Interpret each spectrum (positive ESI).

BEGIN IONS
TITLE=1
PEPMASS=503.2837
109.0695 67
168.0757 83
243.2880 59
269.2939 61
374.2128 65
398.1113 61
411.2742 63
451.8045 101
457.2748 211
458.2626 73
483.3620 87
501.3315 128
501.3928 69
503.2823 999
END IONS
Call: Mass differences fit CH3NO to 458.2626, CH2O2 to 457.2748. It comes off at 14.1 min.

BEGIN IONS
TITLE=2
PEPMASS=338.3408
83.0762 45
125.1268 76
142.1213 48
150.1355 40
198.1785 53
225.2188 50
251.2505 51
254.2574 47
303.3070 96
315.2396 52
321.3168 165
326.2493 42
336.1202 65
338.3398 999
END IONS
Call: Fragment formulas: 321.3168 C22H41O+, 142.1213 C8H16NO+. Best ion formula, uncertain: C22H44NO+. It comes off at 14.1 min.

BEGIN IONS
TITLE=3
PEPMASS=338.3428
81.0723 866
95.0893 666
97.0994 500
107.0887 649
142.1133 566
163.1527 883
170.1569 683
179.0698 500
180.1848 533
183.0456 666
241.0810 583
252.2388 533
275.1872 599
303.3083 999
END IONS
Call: Unknown. It comes off at 14.2 min.

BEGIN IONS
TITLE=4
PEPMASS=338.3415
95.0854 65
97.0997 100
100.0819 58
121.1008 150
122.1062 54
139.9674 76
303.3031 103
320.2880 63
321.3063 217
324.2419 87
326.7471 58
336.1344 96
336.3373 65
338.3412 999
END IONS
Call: Mass differences fit H2O + NH3 to 303.3031. Best ion formula, uncertain: C22H44NO+. A better scan would help confirm this. It comes off at 14.2 min.

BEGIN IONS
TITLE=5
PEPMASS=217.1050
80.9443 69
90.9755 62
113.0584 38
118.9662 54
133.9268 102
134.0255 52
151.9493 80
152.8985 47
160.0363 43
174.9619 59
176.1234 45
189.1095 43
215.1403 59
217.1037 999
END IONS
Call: Reads as inorganic or metal-containing ion. A better scan would help confirm this. Estimated probability 0.78. It comes off at 14.2 min.

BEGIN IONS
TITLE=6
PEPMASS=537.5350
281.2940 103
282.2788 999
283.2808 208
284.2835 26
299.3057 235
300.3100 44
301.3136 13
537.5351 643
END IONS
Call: [M+H]+ of C34H68N2O2; a weak lead is N-[2-(hexadecanoylamino)ethyl]hexadecanamide, CCCCCCCCCCCCCCCC(=O)NCCNC(=O)CCCCCCCCCCCCCCC or something close to it. Likely class: Fatty Acyls. Estimated probability 0.51. It comes off at 14.2 min.
Chance of each structure for C34H68N2O2 [M+H]+: 40% N-[2-(hexadecanoylamino)ethyl]hexadecanamide, CCCCCCCCCCCCCCCC(=O)NCCNC(=O)CCCCCCCCCCCCCCC | 60% not listed

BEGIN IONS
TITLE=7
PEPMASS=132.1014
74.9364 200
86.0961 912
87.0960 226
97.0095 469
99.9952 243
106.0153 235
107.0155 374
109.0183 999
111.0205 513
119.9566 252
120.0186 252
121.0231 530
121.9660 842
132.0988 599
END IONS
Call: Mass differences fit CH2O2 to 86.0961. Small ions: 86.0961 C5H12N+. It comes off at 14.2 min.

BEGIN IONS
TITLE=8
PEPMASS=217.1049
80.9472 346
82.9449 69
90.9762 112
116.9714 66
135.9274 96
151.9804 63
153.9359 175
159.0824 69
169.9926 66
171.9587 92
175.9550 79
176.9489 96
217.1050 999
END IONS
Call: Reads as inorganic or metal-containing ion. A better scan would help confirm this. Estimated probability 0.78. It comes off at 14.2 min.

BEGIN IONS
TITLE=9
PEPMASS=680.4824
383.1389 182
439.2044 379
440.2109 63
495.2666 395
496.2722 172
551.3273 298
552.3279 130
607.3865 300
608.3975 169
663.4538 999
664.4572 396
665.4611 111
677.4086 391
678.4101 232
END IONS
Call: Mass differences fit NH3 to 663.4538. Fragments: 663.4538 C42H64O4P+, 607.3865 C38H56O4P+, 551.3273 C34H48O4P+, 495.2666 C30H40O4P+, 439.2044 C26H32O4P+, 383.1389 C22H24O4P+. [M+NH4]+ of C42H63O4P; probably Tris(2,4-di-tert-butylphenyl)phosphate, CC(C)(C)c1ccc(OP(=O)(Oc2ccc(C(C)(C)C)cc2C(C)(C)C)Oc2ccc(C(C)(C)C)cc2C(C)(C)C)c(C(C)(C)C)c1 or a near isomer. Likely class: Organic phosphoric acids and derivatives. Estimated probability 0.82. It comes off at 14.3 min.
Chance of each structure for C42H63O4P [M+NH4]+: 38% Tris(2,4-di-tert-butylphenyl)phosphate, CC(C)(C)c1ccc(OP(=O)(Oc2ccc(C(C)(C)C)cc2C(C)(C)C)Oc2ccc(C(C)(C)C)cc2C(C)(C)C)c(C(C)(C)C)c1 | 62% not listed

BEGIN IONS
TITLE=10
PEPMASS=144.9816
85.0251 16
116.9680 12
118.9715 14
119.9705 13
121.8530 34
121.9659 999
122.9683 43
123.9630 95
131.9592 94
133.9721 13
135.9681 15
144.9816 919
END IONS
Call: Reads as inorganic or metal-containing ion. Estimated probability 0.80. It comes off at 14.4 min.

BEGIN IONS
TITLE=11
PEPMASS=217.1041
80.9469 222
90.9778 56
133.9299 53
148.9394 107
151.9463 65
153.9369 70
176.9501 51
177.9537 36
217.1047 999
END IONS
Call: Reads as inorganic or metal-containing ion. A better scan would help confirm this. Estimated probability 0.78. It comes off at 14.4 min.

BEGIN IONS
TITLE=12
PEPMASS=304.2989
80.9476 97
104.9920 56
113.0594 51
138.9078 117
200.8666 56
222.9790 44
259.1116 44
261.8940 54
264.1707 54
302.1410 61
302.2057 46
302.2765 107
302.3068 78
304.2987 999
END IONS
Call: Ion formula C21H38N+; adduct and structure open. A better scan would help confirm this. It comes off at 14.4 min.

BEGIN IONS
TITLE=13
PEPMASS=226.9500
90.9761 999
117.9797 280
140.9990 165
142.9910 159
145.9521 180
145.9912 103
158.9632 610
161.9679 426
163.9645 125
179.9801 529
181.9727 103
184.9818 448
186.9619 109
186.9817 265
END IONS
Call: Reads as inorganic or metal-containing ion. Estimated probability 0.80. It comes off at 14.5 min.

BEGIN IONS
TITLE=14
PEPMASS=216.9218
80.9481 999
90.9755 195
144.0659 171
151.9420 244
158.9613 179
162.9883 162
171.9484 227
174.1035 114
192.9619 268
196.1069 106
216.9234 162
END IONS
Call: Probably not a sample metabolite as such: salt cluster ion, C2H2O4ClNa4+. A better scan would help confirm this. Estimated probability 0.95. It comes off at 14.5 min.

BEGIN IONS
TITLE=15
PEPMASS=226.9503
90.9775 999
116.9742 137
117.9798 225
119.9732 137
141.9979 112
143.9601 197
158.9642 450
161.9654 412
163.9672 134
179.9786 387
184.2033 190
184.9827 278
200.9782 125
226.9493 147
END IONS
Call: Reads as inorganic or metal-containing ion. A better scan would help confirm this. Estimated probability 0.78. It comes off at 14.5 min.

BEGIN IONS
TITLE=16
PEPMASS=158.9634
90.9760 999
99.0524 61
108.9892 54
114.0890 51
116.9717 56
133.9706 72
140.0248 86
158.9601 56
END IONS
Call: Probably not a sample metabolite as such: salt cluster ion, C2H2O4Na3+. Estimated probability 0.97. It comes off at 14.5 min.

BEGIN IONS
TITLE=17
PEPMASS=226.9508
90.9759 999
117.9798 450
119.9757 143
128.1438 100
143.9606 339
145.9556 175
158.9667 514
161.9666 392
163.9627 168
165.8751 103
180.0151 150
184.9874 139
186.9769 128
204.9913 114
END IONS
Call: Reads as inorganic or metal-containing ion. Estimated probability 0.80. It comes off at 14.5 min.

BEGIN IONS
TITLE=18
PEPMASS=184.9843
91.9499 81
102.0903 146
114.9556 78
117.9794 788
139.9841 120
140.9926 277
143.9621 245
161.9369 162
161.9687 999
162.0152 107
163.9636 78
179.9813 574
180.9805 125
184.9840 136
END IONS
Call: Reads as inorganic or metal-containing ion. Estimated probability 0.80. It comes off at 14.5 min.

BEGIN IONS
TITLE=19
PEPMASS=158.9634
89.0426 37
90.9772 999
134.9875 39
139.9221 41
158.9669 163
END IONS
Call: Probably not a sample metabolite as such: salt cluster ion, C2H2O4Na3+. A better scan would help confirm this. Estimated probability 0.95. It comes off at 14.5 min.

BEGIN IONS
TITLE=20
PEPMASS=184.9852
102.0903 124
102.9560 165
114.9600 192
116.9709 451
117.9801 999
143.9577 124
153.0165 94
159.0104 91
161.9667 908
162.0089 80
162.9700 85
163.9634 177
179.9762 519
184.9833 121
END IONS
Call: Reads as inorganic or metal-containing ion. Estimated probability 0.80. It comes off at 14.5 min.

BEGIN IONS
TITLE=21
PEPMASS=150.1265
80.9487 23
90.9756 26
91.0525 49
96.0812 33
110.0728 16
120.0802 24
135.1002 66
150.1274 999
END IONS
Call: Mass differences fit C3H9N to 91.0525. Main product ions: 120.0802 C8H10N+, 96.0812 C6H10N+. Ion formula C10H16N+; adduct and structure open. It comes off at 14.5 min.

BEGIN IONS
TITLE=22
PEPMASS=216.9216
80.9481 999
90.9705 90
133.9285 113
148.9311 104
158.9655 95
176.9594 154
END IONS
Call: Probably not a sample metabolite as such: salt cluster ion, C2H2O4ClNa4+. A better scan would help confirm this. Estimated probability 0.95. It comes off at 14.5 min.

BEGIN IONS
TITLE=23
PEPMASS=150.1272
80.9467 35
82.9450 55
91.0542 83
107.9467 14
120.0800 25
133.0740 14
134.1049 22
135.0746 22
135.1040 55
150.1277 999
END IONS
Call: Mass differences fit C3H9N to 91.0542. Main product ions: 120.0800 C8H10N+, 91.0542 C7H7+. Best ion formula, uncertain: C10H16N+. Estimated probability 0.88. It comes off at 14.6 min.

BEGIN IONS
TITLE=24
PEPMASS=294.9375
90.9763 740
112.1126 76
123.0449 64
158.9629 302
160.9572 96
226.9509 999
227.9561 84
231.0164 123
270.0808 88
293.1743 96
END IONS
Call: Reads as inorganic or metal-containing ion. Estimated probability 0.80. It comes off at 14.6 min.

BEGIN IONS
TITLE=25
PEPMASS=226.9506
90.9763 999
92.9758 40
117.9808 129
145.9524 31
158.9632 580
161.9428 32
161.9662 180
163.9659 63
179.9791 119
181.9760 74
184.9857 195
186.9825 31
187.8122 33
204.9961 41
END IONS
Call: Reads as inorganic or metal-containing ion. Estimated probability 0.80. It comes off at 14.6 min.

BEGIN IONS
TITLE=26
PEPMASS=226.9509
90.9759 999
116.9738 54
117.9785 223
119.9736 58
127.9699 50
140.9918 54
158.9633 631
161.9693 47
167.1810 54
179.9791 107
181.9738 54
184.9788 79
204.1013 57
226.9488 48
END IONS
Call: Reads as inorganic or metal-containing ion. Estimated probability 0.80. It comes off at 14.6 min.

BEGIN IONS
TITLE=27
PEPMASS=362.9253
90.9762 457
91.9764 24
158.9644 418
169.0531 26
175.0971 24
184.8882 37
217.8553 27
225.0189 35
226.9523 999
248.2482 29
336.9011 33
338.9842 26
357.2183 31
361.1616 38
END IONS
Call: Reads as inorganic or metal-containing ion. Estimated probability 0.80. It comes off at 14.6 min.

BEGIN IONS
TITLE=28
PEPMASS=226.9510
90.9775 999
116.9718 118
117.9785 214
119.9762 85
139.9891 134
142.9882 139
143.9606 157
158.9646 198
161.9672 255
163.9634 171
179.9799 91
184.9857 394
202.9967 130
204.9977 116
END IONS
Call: Reads as inorganic or metal-containing ion. Estimated probability 0.80. It comes off at 14.6 min.

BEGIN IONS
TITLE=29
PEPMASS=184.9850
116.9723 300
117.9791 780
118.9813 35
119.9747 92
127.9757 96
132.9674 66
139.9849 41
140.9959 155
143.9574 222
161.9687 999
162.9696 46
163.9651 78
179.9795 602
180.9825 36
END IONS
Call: Reads as inorganic or metal-containing ion. Estimated probability 0.80. It comes off at 14.6 min.

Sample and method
Mass spectrometer: maXis
Run type: blank
Title: CalTech murine model autism study
